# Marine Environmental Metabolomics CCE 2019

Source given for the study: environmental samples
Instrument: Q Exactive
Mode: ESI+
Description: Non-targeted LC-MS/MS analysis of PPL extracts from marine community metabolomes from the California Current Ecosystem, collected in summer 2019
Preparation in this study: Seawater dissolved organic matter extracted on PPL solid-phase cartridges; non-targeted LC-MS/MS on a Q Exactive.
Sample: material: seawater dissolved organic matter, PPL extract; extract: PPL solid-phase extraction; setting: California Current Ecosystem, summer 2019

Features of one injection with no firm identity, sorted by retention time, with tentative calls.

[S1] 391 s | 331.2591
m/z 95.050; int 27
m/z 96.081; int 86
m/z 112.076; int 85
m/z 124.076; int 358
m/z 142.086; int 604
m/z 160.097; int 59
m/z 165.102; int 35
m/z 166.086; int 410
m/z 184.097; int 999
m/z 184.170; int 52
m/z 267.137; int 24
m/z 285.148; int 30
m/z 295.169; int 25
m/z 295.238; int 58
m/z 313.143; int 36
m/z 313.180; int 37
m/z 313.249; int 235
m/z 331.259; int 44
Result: C17H35N2O4+; most likely C17H34N2O4 as [M+H]+. No structure assigned. Estimated probability 0.98.
Peak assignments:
- 96.081 C6H10N+
- 112.076 C6H10NO+
- 124.076 C7H10NO+
- 142.086 C7H12NO2+ (C10H23NO2 lost)
- 160.097 C7H14NO3+ (C10H21NO lost)
- 166.086 C9H12NO2+ (C8H23NO2 lost)
- 184.170 C11H22NO+ (C6H13NO3 lost)
- 331.259 C17H35N2O4+ (precursor)
Candidates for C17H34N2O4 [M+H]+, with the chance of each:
- CCCCCCCCNC(=O)CCNC(=O)C(O)C(C)(C)CO (in silico) 0.10
- not listed 0.90

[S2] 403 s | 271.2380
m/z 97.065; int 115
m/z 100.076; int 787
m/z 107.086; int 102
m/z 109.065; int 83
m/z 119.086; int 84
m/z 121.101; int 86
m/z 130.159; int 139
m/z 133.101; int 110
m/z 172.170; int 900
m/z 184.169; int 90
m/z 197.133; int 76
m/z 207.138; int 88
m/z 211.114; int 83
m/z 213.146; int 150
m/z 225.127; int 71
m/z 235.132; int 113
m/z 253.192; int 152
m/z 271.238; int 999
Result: C15H31N2O2+; most likely C15H30N2O2 as [M+H]+. No structure assigned. Estimated probability 0.79.
Peak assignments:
- 97.065 C6H9O+ (C9H22N2O lost)
- 100.076 C5H10NO+ (C10H21NO lost)
- 107.086 C8H11+ (C7H20N2O2 lost)
- 109.065 C7H9O+ (C8H22N2O lost)
- 119.086 C9H11+ (C6H20N2O2 lost)
- 121.101 C9H13+ (C6H18N2O2 lost)
- 130.159 C8H20N+ (C7H11NO2 lost)
- 133.101 C10H13+ (C5H18N2O2 lost)
- 172.170 C10H22NO+ (C5H9NO lost)
- 184.169 C11H22NO+ (C4H9NO lost)
- 271.238 C15H31N2O2+ (precursor)

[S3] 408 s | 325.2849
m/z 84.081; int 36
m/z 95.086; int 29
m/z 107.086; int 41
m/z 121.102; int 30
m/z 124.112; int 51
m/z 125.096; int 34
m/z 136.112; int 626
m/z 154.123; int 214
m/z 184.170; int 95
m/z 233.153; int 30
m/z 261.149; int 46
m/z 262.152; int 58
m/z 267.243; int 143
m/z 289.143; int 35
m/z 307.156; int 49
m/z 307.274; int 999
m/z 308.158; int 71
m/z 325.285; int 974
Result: C19H37N2O2+; most likely C19H36N2O2 as [M+H]+. No structure assigned.
